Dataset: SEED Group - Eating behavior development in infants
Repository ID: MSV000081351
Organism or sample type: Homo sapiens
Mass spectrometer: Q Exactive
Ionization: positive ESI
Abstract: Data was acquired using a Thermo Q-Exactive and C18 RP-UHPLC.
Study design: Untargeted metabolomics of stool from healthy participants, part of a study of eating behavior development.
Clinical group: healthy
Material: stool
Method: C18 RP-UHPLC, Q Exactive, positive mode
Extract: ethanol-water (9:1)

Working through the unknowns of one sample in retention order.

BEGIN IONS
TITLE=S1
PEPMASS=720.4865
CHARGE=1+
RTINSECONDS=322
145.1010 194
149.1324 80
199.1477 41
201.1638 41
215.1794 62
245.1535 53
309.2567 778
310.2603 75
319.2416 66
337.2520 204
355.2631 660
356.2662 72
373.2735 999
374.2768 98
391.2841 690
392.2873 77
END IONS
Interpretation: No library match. No confident formula. Low-mass fragments fit 149.1324 C11H17+, 145.1010 C11H13+.

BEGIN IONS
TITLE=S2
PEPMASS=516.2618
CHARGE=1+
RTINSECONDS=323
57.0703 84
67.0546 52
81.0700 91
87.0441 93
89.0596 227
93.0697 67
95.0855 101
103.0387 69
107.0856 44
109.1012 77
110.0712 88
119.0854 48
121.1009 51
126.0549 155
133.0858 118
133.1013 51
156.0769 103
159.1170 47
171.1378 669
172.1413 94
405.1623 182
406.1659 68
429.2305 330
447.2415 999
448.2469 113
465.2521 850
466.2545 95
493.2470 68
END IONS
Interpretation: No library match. No confident formula. Low-mass fragments fit 171.1378 C10H19O2+, 156.0769 C6H10N3O2+, 126.0549 C6H8NO2+, 121.1009 C9H13+, 110.0712 C5H8N3+, 109.1012 C8H13+, 103.0387 C4H7O3+, 95.0855 C7H11+, 93.0697 C7H9+, 89.0596 C4H9O2+, 87.0441 C4H7O2+, 81.0700 C6H9+, 67.0546 C5H7+, 57.0703 C4H9+.

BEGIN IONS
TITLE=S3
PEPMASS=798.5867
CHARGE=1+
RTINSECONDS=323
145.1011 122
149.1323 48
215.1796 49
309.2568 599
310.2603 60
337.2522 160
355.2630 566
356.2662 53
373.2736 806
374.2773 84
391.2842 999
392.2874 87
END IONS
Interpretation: [2M+NH4]+ of C24H38O4; probably 12-Ketolithocholic acid, CC(CCC(=O)O)C1CCC2C3CCC4CC(O)CCC4(C)C3CC(=O)C12C or a near isomer. This ion alone may not settle the call. (p = 0.78).
Peaks: 145.1011 C11H13+; 149.1323 C11H17+; 215.1796 C16H23+; 309.2568 C23H33+; 337.2522 C24H33O+; 355.2630 C24H35O2+; 373.2736 C24H37O3+; 391.2842 C24H39O4+

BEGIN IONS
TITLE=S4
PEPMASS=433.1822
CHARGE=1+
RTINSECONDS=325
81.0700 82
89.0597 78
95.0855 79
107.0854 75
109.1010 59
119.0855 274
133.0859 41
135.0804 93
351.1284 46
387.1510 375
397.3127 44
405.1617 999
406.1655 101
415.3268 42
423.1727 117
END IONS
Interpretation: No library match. Candidate ion formulas, none certain: C18H29N2O10+ (74% of fragment height). Low-mass fragments fit 135.0804 C9H11O+, 119.0855 C9H11+, 109.1010 C8H13+, 107.0854 C8H11+, 95.0855 C7H11+, 89.0597 C4H9O2+, 81.0700 C6H9+.

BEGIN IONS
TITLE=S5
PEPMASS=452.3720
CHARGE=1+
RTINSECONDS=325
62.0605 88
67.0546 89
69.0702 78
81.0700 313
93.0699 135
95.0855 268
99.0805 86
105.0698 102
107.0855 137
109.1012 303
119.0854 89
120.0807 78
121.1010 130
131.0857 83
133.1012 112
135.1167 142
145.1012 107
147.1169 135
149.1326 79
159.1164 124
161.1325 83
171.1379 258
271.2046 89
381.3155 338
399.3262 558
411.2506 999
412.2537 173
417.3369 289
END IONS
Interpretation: Ion formula probably C27H50NO4+. This ion alone may not settle the call. (p = 0.50).
Peaks: 67.0546 C5H7+; 69.0702 C5H9+; 81.0700 C6H9+; 93.0699 C7H9+; 95.0855 C7H11+; 99.0805 C6H11O+; 105.0698 C8H9+; 107.0855 C8H11+; 109.1012 C8H13+; 119.0854 C9H11+; 121.1010 C9H13+; 131.0857 C10H11+; 135.1167 C10H15+; 145.1012 C11H13+; 147.1169 C11H15+; 149.1326 C11H17+; 159.1164 C12H15+; 161.1325 C12H17+; 171.1379 C10H19O2+; 381.3155 C27H41O+ (loss of H9NO3); 399.3262 C27H43O2+ (loss of 2 H2O + NH3); 417.3369 C27H45O3+ (loss of H2O + NH3)

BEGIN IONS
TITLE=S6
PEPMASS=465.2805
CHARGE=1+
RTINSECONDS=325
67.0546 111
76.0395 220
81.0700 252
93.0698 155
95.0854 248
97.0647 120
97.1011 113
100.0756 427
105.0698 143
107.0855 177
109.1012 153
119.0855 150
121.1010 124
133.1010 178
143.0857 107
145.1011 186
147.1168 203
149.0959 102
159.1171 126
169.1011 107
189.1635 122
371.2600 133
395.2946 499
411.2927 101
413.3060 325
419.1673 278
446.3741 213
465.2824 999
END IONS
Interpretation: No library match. No confident formula. Low-mass fragments fit 169.1011 C13H13+, 159.1171 C12H15+, 149.0959 C10H13O+, 147.1168 C11H15+, 145.1011 C11H13+, 143.0857 C11H11+, 121.1010 C9H13+, 119.0855 C9H11+, 109.1012 C8H13+, 107.0855 C8H11+, 105.0698 C8H9+, 100.0756 C5H10NO+, 97.1011 C7H13+, 97.0647 C6H9O+, 95.0854 C7H11+, 93.0698 C7H9+, 81.0700 C6H9+, 76.0395 C2H6NO2+, 67.0546 C5H7+.

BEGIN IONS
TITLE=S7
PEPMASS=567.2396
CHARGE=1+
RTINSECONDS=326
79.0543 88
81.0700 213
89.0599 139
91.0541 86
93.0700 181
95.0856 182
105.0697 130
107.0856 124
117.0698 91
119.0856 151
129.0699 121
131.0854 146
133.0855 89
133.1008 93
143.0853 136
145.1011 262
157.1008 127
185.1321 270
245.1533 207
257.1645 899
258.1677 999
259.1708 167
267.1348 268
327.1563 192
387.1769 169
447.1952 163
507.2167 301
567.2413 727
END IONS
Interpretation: Ion formula probably C26H40NaO12+. (p = 0.59).
Peaks: 79.0543 C6H7+; 81.0700 C6H9+; 89.0599 C4H9O2+; 91.0541 C7H7+; 93.0700 C7H9+; 95.0856 C7H11+; 105.0697 C8H9+; 107.0856 C8H11+; 117.0698 C9H9+; 119.0856 C9H11+; 129.0699 C10H9+; 131.0854 C10H11+; 143.0853 C11H11+; 145.1011 C11H13+; 157.1008 C12H13+; 185.1321 C14H17+; 245.1533 C16H21O2+; 267.1348 C16H20NaO2+; 327.1563 C18H24NaO4+; 387.1769 C20H28NaO6+; 567.2413 precursor

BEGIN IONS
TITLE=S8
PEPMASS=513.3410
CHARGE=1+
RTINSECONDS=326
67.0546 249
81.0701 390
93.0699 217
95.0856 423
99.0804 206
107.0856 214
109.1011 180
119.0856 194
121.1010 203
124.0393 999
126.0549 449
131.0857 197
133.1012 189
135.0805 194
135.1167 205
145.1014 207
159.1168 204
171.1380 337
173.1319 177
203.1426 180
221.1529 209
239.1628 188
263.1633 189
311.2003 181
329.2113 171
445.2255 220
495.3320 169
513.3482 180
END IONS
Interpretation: Likely formula C28H48O8 ([M+H]+, ion C28H49O8+). This scan alone may not settle the call. (p = 0.77).
Peaks: 67.0546 C5H7+; 81.0701 C6H9+; 93.0699 C7H9+; 95.0856 C7H11+; 99.0804 C6H11O+; 107.0856 C8H11+; 109.1011 C8H13+; 119.0856 C9H11+; 121.1010 C9H13+; 131.0857 C10H11+; 135.0805 C9H11O+; 135.1167 C10H15+; 145.1014 C11H13+; 159.1168 C12H15+; 171.1380 C10H19O2+; 173.1319 C13H17+; 203.1426 C14H19O+; 221.1529 C14H21O2+; 263.1633 C16H23O3+; 495.3320 C28H47O7+ (loss of H2O)
